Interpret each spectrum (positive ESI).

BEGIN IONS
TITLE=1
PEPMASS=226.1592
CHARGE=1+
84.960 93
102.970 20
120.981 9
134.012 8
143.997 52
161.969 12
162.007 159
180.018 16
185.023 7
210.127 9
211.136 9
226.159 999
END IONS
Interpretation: Composition C16H20N+; not identified further. A better scan would help confirm this. It comes off at 388 s.

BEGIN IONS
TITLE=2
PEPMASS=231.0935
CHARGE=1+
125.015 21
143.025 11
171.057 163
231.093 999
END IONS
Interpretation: Best ion formula, uncertain: C14H16OP+. It comes off at 399 s.

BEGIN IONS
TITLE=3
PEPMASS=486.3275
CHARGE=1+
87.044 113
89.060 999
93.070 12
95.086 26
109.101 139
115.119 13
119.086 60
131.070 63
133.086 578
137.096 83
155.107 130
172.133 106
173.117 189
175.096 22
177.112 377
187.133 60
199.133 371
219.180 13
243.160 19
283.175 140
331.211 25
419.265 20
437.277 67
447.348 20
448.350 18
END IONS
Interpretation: Main product ions: 133.086 C6H13O3+, 89.060 C4H9O2+. Best ion formula, uncertain: C22H48NO10+. (p = 0.61). It comes off at 401 s.

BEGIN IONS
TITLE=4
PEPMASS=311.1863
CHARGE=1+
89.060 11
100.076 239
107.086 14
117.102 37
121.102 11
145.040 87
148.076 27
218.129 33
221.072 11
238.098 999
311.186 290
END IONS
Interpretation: Peaks explained: 238.098 C14H12N3O+, 145.040 C8H5N2O+, 100.076 C5H10NO+. Ion C18H23N4O+, likely [M+H]+ of C18H22N4O; structure open. (p = 0.84). It comes off at 416 s.
Ranked candidates for C18H22N4O [M+H]+: CCN(CC)C(=O)NC(=Nc1ccccc1)Nc1ccccc1 (in silico): 0.15; something else: 0.85

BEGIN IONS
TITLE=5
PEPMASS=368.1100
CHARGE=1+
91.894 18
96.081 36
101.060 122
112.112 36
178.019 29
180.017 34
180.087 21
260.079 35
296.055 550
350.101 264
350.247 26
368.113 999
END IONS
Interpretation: Small ions: 112.112 C7H14N+, 101.060 C5H9O2+, 96.081 C6H10N+. No formula scored well. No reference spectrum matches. It comes off at 416 s.

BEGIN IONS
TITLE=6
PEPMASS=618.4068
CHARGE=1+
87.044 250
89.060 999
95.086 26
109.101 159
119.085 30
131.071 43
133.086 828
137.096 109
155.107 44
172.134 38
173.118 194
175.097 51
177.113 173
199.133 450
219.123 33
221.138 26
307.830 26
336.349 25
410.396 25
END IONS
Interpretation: Best ion formula, uncertain: C28H60NO13+. (p = 0.51). It comes off at 417 s.

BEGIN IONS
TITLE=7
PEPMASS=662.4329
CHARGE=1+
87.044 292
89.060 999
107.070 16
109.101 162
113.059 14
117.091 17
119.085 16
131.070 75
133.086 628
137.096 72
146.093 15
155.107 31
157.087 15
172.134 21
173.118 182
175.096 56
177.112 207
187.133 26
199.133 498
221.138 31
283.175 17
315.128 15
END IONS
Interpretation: Ion C30H64NO14+, likely [M+NH4]+ of C30H60O14; structure open. (p = 0.83). It comes off at 421 s.

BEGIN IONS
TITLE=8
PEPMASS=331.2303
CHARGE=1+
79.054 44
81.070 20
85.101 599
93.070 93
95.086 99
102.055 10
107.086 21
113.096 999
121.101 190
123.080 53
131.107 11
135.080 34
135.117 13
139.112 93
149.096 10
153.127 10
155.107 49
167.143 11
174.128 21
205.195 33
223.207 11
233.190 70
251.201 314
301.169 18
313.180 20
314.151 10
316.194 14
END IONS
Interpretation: Small ions: 139.112 C9H15O+, 123.080 C8H11O+, 121.101 C9H13+, 113.096 C7H13O+, 95.086 C7H11+, 93.070 C7H9+, 85.101 C6H13+. Formula candidates: C18H35O3S+, score 0.48. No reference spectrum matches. It comes off at 431 s.

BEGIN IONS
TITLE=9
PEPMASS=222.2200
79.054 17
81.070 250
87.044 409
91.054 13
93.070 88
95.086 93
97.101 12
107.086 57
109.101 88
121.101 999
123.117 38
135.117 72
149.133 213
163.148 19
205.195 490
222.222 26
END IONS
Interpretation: Small ions: 149.133 C11H17+, 135.117 C10H15+, 121.101 C9H13+, 109.101 C8H13+, 107.086 C8H11+, 95.086 C7H11+, 93.070 C7H9+, 81.070 C6H9+. No formula scored well. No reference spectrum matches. It comes off at 436 s.

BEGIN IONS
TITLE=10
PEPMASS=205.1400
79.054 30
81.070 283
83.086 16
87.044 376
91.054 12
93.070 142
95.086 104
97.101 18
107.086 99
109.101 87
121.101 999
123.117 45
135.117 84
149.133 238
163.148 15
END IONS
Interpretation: No formula scored well. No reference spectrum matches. It comes off at 438 s.

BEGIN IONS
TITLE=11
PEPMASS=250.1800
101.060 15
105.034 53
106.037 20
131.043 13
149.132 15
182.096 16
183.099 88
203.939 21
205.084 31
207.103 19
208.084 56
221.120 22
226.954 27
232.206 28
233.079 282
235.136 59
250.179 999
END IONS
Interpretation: Small ions: 149.132 C11H17+, 101.060 C5H9O2+. No formula scored well. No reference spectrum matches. It comes off at 457 s.

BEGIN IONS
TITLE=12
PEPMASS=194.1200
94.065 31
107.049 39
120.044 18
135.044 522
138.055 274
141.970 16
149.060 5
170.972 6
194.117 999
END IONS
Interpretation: Assigned ions: 138.055 C7H8NO2+, 135.044 C8H7O2+. Ion C11H16NO2+, likely [M+H]+ of C11H15NO2; structure open. (p = 0.86). It comes off at 463 s.
Ranked candidates for C11H15NO2 [M+H]+: Isobutamben, CC(C)COC(=O)c1ccc(N)cc1: 0.10; something else: 0.90

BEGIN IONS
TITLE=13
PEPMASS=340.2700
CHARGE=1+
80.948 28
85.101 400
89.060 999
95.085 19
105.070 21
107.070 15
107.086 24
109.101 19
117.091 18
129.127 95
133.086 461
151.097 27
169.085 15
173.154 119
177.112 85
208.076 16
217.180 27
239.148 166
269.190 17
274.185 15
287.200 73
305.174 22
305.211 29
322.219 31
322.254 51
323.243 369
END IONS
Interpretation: Mass differences fit NH3 to 323.243. Small ions: 133.086 C6H13O3+, 129.127 C8H17O+, 89.060 C4H9O2+, 85.101 C6H13+. No formula scored well. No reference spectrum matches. It comes off at 476 s.

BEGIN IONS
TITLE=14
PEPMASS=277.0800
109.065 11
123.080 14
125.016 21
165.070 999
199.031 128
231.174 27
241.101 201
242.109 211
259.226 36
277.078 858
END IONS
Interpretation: Best ion formula, uncertain: C19H14Cl+. (p = 0.79). It comes off at 480 s.
Ranked candidates: (2-Chlorophenyl)diphenylmethanol, OC(c1ccccc1)(c1ccccc1)c1ccccc1Cl as [M+H-H2O]+: 0.30; 9-(3-chlorophenyl)-4aH-fluorene, Clc1cccc(C2=C3C=CC=CC3c3ccccc32)c1 as [M+H]+: 0.04; something else: 0.66

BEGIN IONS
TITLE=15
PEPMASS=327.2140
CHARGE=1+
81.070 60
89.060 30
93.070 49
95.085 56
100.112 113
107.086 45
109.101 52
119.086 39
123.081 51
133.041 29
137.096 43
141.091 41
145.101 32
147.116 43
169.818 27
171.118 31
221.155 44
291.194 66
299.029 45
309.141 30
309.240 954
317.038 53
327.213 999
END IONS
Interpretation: Small ions: 123.081 C8H11O+, 109.101 C8H13+, 100.112 C6H14N+, 95.085 C7H11+, 93.070 C7H9+, 81.070 C6H9+. No formula scored well. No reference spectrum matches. It comes off at 487 s.

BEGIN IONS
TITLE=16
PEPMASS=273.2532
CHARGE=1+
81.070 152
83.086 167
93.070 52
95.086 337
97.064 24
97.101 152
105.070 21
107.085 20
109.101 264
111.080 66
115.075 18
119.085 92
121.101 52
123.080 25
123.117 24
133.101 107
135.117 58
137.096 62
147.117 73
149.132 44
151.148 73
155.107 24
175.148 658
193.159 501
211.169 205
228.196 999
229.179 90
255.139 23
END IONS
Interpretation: Mass differences fit C2H7N to 228.196. Small ions: 97.101 C7H13+, 83.086 C6H11+. Formula candidates: C15H33N2O2+, score 0.11. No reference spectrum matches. It comes off at 490 s.

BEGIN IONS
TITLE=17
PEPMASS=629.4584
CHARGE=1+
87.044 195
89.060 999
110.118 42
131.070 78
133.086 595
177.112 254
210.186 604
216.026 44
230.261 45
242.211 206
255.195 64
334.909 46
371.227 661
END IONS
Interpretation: Small ions: 133.086 C6H13O3+, 131.070 C6H11O3+, 89.060 C4H9O2+, 87.044 C4H7O2+. Formula candidates: C30H65N2O11+, score 0.12. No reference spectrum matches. It comes off at 493 s.

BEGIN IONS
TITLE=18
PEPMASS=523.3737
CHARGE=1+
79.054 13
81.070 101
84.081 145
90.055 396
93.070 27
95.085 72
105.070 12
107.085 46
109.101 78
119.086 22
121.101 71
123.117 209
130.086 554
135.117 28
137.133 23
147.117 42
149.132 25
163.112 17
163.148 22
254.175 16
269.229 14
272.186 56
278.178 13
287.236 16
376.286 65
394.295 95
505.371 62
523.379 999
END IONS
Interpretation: Formula candidates: C29H51N2O6+, score 0.65. If C29H51N2O6+: main product ions: 130.086 C6H12NO2+, 123.117 C9H15+, 90.055 C3H8NO2+. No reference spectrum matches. It comes off at 496 s.

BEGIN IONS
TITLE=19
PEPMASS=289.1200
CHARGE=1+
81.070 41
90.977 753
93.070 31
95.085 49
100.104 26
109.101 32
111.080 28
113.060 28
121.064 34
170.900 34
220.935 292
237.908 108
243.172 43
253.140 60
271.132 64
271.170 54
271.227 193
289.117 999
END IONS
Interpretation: Small ions: 95.085 C7H11+, 81.070 C6H9+. No formula scored well. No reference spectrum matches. It comes off at 512 s.

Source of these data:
Source given for the study: environmental samples
Acquired on: Q Exactive
Material: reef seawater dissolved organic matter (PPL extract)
Setting: coral reef, Moorea
Extract: solid-phase extraction (PPL)
Data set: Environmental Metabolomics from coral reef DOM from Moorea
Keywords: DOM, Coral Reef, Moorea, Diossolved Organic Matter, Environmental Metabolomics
